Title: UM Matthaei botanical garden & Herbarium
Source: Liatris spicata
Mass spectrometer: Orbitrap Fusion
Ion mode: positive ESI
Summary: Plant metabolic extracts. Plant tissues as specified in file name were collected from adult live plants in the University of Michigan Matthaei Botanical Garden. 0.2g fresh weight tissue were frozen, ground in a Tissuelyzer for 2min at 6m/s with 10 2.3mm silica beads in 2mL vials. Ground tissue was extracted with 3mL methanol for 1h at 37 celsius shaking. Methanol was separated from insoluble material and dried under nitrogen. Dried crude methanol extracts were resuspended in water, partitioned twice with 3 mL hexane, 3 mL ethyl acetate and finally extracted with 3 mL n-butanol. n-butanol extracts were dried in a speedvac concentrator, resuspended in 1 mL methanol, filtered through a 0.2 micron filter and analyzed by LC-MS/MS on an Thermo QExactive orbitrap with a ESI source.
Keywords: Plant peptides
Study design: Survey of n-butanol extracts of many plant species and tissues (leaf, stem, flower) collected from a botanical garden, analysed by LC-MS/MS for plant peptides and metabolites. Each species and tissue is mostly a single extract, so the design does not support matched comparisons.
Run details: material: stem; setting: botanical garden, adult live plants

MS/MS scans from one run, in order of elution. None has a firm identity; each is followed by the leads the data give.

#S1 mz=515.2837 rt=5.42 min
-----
353.230,100 (C18H34NaO5+)
471.126,81
515.282,79 (precursor)
429.116,13
271.043,12 (C9H12NaO8+)
267.062,9
227.053,8 (C8H12NaO6+)
-----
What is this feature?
Ion formula probably C24H44NaO10+.

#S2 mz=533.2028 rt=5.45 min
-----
353.139,100 (C21H21O5+)
335.128,99 (C21H19O4+)
151.075,79 (C9H11O2+)
341.138,72 (C20H21O5+)
323.128,40 (C20H19O4+)
175.075,35 (C11H11O2+)
304.108,26
217.086,24 (C13H13O3+)
371.148,23 (C21H23O6+)
191.071,23 (C11H11O3+)
487.186,22
337.143,20 (C21H21O4+)
177.091,17 (C11H13O2+)
303.103,15
321.112,15 (C20H17O4+)
179.071,15 (C10H11O3+)
215.070,15 (C13H11O3+)
355.144,13
322.120,12 (C20H18O4+•)
305.117,12 (C20H17O3+)
293.119,12
309.113,12 (C19H17O4+)
291.101,11
292.110,10
177.055,9 (C10H9O3+)
161.060,8 (C10H9O2+)
308.102,7
163.075,7 (C10H11O2+)
139.076,6 (C8H11O2+)
306.123,6
502.856,6
71.062,6
167.070,6 (C9H11O3+)
320.105,5
520.457,5
284.904,5
-----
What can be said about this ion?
Likely formula C27H32O11 ([M+H]+, ion C27H33O11+).

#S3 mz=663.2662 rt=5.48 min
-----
157.101,100 (C12H13+)
185.133,86 (C14H17+)
159.117,59 (C12H15+)
187.148,47 (C14H19+)
213.128,40 (C15H17O+)
215.143,31 (C15H19O+)
97.029,31 (C5H5O2+)
347.186,21 (C20H27O5+)
255.138,17 (C17H19O2+)
311.164,10 (C20H23O3+)
293.154,9 (C20H21O2+)
195.117,9 (C15H15+)
231.138,9 (C15H19O2+)
283.170,8 (C19H23O2+)
171.117,7 (C13H15+)
237.128,7 (C17H17O+)
197.133,7 (C15H17+)
183.117,7 (C14H15+)
227.143,7 (C16H19O+)
281.154,7 (C19H21O2+)
173.133,6 (C13H17+)
319.190,6 (C19H27O4+)
145.101,5 (C11H13+)
199.112,5 (C14H15O+)
143.085,5 (C11H11+)
265.159,5 (C19H21O+)
-----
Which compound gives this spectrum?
Ion formula probably C33H43O14+. This ion alone may not settle the call.

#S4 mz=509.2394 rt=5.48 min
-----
185.133,100 (C14H17+)
157.101,90 (C12H13+)
187.148,48 (C14H19+)
159.117,42 (C12H15+)
213.128,40 (C15H17O+)
215.143,31 (C15H19O+)
97.029,30 (C5H5O2+)
347.186,23 (C20H27O5+)
289.052,19
509.233,19 (precursor)
255.137,13
311.164,9 (C20H23O3+)
293.153,8
171.117,7 (C13H15+)
197.133,6 (C15H17+)
231.138,6 (C15H19O2+)
281.154,6 (C19H21O2+)
195.116,6 (C15H15+)
237.127,6 (C17H17O+)
283.171,4
319.190,4 (C19H27O4+)
-----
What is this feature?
Ion formula probably C26H37O10+.

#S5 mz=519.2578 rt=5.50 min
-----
519.257,100 (precursor)
357.204,58 (C20H30NaO4+)
299.063,11
137.059,4 (C8H9O2+)
158.199,4
57.964,3
-----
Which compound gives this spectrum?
Ion formula probably C26H40NaO9+.

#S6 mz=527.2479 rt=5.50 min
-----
527.247,100 (precursor)
483.259,42 (C23H40NaO9+)
509.236,41 (C24H38NaO10+)
465.245,16
279.193,8 (C15H28NaO3+)
441.246,7 (C21H38NaO8+)
289.053,7 (C9H14NaO9+)
420.700,4
493.456,4
333.670,4
441.669,3
303.900,3
159.117,3 (C12H15+)
232.289,3
270.971,3
79.044,3
78.013,2
-----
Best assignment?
Likely formula C24H40O11 ([M+Na]+, ion C24H40NaO11+).

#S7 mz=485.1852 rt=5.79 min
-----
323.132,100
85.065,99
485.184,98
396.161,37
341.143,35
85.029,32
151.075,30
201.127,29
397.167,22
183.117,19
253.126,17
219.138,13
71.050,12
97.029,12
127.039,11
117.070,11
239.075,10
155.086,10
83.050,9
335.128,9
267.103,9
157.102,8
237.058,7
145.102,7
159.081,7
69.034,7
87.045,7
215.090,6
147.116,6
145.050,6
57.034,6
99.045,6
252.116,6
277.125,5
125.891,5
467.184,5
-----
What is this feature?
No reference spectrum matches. Formula: undetermined. Neutral losses: C6H10O5 to 323.132. By mass alone: 157.102 C12H13+, 155.086 C12H11+, 145.102 C11H13+, 127.039 C6H7O3+, 117.070 C9H9+, 99.045 C5H7O2+, 97.029 C5H5O2+, 87.045 C4H7O2+, 85.065 C5H9O+, 85.029 C4H5O2+, 69.034 C4H5O+.

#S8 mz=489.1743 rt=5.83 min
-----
489.173,100 (precursor)
445.184,47 (C22H30NaO8+)
403.173,13 (C20H28NaO7+)
241.120,8 (C14H18NaO2+)
271.042,3 (C9H12NaO8+)
227.052,2 (C8H12NaO6+)
-----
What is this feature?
Likely formula C23H30O10 ([M+Na]+, ion C23H30NaO10+).
